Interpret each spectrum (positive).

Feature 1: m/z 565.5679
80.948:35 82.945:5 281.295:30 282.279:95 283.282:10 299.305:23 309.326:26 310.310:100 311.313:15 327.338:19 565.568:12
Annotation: Likely N-[2-(hexadecanoylamino)ethyl]octadecanamide, CCCCCCCCCCCCCCCCCC(=O)NCCNC(=O)CCCCCCCCCCCCCCC or a close isomer (C36H72N2O2, [M+H]+). Likely class: Fatty Acyls. Retention time: 5.6 min.
Fragment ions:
m/z 281.295 C18H37N2+
m/z 282.279 C18H36NO+
m/z 299.305 C18H39N2O+
m/z 309.326 C20H41N2+
m/z 310.310 C20H40NO+
m/z 327.338 C20H43N2O+
m/z 565.568 C36H73N2O2+ precursor
Structure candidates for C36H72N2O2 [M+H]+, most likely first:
N-[2-(hexadecanoylamino)ethyl]octadecanamide, CCCCCCCCCCCCCCCCCC(=O)NCCNC(=O)CCCCCCCCCCCCCCC 0.73
none of these 0.27

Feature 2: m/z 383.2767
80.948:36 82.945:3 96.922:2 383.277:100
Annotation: Ion formula probably C22H39O5+. A better scan would help confirm this. Retention time: 5.6 min.

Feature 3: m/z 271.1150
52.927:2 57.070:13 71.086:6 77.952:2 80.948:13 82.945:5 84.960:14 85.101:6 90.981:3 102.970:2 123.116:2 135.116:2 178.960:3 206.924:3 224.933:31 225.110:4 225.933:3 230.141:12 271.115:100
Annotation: Likely inorganic or metal-containing ion. Retention time: 5.6 min.

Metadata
Source given for the study: environmental samples
Instrument: Q Exactive
Preparation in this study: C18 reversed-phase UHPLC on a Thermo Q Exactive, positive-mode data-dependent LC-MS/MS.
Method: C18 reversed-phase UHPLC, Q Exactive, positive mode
Data set: EMP 500 Metabolomics
Repository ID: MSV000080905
